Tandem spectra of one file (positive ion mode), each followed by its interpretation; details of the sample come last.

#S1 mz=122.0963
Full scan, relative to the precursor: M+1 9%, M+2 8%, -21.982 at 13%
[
57.9349	75
62.9291	22
79.0543	78 <C6H7+ (C2H5N lost)>
81.0698	20 <C6H9+ (C2H3N lost)>
91.0543	14 <C7H7+ (CH5N lost)>
93.0576	11 <C6H7N+•>
94.0653	15 <C6H8N+ (C2H4 lost)>
95.0492	14
105.0335	11
106.0651	26 <C7H8N+ (CH4 lost)>
107.0732	40 <C7H9N+•>
107.0796	9
107.9718	27
122.0965	1000 <C8H12N+ (precursor)>
]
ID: C8H12N+; most likely C8H11N as [M+H]+. No structure assigned. Likely class: Pyridines and derivatives. RT 7.0 min. Energy setting: 60.
Candidates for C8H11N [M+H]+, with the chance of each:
0.43 2,4,6-Trimethylpyridine, Cc1cc(C)nc(C)c1
0.04 2,3,6-trimethylpyridine, Cc1ccc(C)c(C)n1
0.53 none of these

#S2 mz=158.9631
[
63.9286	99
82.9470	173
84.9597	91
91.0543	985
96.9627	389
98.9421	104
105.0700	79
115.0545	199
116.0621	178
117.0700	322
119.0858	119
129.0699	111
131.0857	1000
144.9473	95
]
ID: No formula scored well. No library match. The spectrum may be mixed. RT 6.4 min. Energy setting: 60.

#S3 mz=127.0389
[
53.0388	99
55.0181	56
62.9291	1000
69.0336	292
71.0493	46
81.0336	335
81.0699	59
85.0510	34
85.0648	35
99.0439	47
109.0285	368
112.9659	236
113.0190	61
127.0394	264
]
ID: Composition C6H7O3+; not identified further. The spectrum may be mixed. RT 6.4 min. Energy setting: 60.

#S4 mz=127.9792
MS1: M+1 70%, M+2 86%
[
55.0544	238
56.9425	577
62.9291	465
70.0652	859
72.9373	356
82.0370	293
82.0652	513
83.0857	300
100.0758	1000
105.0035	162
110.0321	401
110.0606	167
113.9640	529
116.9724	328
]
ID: No formula scored well. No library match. RT 6.3 min. Energy setting: 60.

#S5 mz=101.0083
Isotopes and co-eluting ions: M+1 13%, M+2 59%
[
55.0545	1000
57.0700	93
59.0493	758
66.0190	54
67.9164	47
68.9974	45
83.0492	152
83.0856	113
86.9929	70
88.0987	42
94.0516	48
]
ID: No formula scored well. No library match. RT 6.5 min. Energy setting: 60.

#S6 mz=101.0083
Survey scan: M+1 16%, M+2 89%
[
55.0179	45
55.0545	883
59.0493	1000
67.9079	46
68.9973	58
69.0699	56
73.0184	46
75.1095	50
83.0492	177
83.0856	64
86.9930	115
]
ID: No formula scored well. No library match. RT 7.4 min. Energy setting: 60.

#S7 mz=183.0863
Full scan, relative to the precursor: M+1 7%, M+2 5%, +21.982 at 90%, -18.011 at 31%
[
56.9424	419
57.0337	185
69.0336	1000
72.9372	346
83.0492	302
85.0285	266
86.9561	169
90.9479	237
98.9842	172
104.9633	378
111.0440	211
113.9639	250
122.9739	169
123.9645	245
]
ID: [M+H]+ of C6H14O6; a weak lead is Mannitol, OCC(O)C(O)C(O)C(O)CO or something close to it. Some main peaks are unassigned, so the spectrum may be mixed. RT 6.5 min. Energy setting: 60.

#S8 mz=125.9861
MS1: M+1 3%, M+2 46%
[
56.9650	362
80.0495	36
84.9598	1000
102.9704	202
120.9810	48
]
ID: Probably not a sample metabolite as such: calcium adduct ion, CaC3H4NO2+. RT 7.2 min. Energy setting: 60.

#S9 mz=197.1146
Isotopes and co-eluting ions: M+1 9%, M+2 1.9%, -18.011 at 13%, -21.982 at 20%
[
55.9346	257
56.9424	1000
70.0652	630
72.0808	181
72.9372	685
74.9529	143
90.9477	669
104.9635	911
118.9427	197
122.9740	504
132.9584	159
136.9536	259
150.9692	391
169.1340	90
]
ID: No formula scored well. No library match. RT 6.7 min. Energy setting: 60.

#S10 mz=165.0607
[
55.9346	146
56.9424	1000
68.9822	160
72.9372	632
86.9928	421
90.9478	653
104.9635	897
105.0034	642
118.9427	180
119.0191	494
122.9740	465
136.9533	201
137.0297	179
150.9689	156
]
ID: Probably not a sample metabolite as such: magnesium adduct ion, MgC4H13O5+. A better scan would help confirm this. The spectrum may be mixed. RT 6.5 min. Energy setting: 60.

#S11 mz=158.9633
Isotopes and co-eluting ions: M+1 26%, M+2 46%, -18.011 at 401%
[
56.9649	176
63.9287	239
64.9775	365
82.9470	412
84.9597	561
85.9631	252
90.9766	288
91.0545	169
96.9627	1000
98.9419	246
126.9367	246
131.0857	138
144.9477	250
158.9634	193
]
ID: Likely inorganic or metal-containing ion. A better scan would help confirm this. RT 7.4 min. Energy setting: 60.

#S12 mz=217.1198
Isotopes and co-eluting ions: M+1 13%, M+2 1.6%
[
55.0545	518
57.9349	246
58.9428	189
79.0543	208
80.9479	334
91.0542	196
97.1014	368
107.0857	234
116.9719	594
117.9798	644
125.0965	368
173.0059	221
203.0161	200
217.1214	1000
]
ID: Composition C12H18NaO2+; not identified further. Another ion of the same compound would help confirm this. RT 6.3 min. Energy setting: 60.

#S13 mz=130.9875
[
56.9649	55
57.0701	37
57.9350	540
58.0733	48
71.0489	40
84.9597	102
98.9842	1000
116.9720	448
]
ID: Likely inorganic or metal-containing ion. The spectrum may be mixed. RT 7.1 min. Energy setting: 60.

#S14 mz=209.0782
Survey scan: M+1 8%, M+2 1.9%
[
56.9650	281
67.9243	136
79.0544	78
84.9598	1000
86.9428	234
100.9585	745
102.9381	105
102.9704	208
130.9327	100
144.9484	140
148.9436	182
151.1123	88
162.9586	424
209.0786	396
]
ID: No formula scored well. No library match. RT 6.4 min. Energy setting: 60.

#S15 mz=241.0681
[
52.9579	303
53.9854	333
57.0336	294 <C3H5O+>
57.0701	587 <C4H9+>
67.0544	444 <C5H7+>
69.0700	531 <C5H9+>
81.0700	641 <C6H9+>
91.0544	569 <C7H7+>
107.0857	449
181.0477	1000 <C7H10NaO4+ (C2H4O2 lost)>
189.9338	465
195.0468	446
]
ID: Tentatively triacetin, CC(=O)OCC(COC(C)=O)OC(C)=O (C9H14O6, [M+Na]+). A better scan would help confirm this. The spectrum may be mixed. RT 6.3 min. Energy setting: 60.
Candidates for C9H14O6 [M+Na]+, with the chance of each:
0.67 triacetin, CC(=O)OCC(COC(C)=O)OC(C)=O
0.33 none of these

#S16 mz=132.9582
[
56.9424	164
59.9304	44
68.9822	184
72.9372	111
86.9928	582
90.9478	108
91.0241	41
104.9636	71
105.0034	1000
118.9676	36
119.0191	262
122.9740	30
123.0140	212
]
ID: No formula scored well. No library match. The spectrum may be mixed. RT 6.8 min. Energy setting: 60.

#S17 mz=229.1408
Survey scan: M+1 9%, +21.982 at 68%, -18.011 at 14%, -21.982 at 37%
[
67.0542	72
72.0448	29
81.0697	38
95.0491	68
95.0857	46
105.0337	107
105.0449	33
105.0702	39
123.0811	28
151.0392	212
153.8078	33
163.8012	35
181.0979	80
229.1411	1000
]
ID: Ion formula probably C10H22NaO4+. RT 6.3 min. Energy setting: 60.

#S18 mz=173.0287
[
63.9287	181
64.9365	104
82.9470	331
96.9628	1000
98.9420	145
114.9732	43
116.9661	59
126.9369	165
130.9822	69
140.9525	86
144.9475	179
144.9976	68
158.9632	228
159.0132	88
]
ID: Likely inorganic or metal-containing ion. The spectrum may be mixed. RT 7.0 min. Energy setting: 60.

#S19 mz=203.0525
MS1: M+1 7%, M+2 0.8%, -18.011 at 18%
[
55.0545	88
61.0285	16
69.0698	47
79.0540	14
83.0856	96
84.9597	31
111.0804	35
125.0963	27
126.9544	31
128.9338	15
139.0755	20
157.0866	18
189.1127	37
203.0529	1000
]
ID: C6H12NaO6+; most likely C6H12O6 as [M+Na]+. No structure assigned. RT 7.5 min. Energy setting: 60.

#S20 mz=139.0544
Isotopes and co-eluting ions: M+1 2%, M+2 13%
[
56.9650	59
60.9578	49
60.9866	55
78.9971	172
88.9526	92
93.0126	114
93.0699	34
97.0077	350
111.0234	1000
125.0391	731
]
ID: Mass differences fit C2H4 to 111.0234, C3H6 to 97.0077, C2H6O to 93.0126. No formula scored well. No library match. RT 7.4 min. Energy setting: 60.

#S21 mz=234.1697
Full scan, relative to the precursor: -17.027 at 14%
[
87.0442	1000 <C4H7O2+>
91.4603	43
191.7056	31
]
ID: Composition C11H24NO4+; not identified further. Another ion of the same compound would help confirm this. RT 7.1 min. Energy setting: 60.

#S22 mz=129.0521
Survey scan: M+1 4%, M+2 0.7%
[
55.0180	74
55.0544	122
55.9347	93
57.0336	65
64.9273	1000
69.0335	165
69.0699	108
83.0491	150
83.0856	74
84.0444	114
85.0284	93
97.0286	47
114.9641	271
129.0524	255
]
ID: C4H10NaO3+; most likely C4H10O3 as [M+Na]+. No structure assigned. Some main peaks are unassigned, so the spectrum may be mixed. RT 6.9 min. Energy setting: 60.

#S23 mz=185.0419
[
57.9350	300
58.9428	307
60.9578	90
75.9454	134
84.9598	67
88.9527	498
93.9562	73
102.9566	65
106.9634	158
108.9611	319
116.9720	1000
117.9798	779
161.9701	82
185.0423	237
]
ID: Likely inorganic or metal-containing ion. The spectrum may be mixed. RT 6.7 min. Energy setting: 60.

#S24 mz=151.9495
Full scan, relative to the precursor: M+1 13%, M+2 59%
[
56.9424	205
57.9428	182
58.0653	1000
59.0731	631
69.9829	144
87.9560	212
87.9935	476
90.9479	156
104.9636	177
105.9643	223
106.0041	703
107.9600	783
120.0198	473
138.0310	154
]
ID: Mass differences fit CO2 to 107.9600. No formula scored well. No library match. RT 6.4 min. Energy setting: 60.

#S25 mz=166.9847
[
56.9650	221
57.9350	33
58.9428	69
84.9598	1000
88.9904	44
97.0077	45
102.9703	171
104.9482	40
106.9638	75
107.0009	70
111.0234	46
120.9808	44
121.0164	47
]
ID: Likely inorganic or metal-containing ion. The spectrum may be mixed. RT 6.9 min. Energy setting: 60.

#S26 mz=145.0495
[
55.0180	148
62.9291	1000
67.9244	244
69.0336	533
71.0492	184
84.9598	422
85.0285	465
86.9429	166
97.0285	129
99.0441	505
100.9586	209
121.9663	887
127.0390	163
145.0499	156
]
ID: Composition C6H9O4+; not identified further. Some main peaks are unassigned, so the spectrum may be mixed. The spectrum may be mixed. RT 6.8 min. Energy setting: 60.

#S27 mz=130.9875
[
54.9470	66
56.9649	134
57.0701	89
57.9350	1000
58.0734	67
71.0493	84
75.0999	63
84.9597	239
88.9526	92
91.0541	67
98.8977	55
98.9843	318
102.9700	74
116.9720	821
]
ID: Likely inorganic or metal-containing ion. The spectrum may be mixed. RT 6.3 min. Energy setting: 60.

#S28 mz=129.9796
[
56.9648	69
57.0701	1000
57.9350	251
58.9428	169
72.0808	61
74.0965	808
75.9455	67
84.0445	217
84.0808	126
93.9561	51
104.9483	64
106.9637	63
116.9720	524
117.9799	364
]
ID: No formula scored well. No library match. The spectrum may be mixed. RT 6.9 min. Energy setting: 60.

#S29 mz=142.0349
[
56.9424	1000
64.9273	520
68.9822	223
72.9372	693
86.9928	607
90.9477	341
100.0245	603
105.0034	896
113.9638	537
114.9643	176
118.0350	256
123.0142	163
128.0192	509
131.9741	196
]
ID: Mass differences fit C2H2O to 100.0245. No formula scored well. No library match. The spectrum may be mixed. RT 6.9 min. Energy setting: 60.

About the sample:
Acquired on: Thermo Q Exactive Orbitrap
Study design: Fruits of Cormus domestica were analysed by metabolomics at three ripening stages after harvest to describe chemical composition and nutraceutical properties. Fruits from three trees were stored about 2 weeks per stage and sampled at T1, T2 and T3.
Material: cytokinin standard mix
Method: positive mode, data-dependent top5 MS2
Run type: standard
Run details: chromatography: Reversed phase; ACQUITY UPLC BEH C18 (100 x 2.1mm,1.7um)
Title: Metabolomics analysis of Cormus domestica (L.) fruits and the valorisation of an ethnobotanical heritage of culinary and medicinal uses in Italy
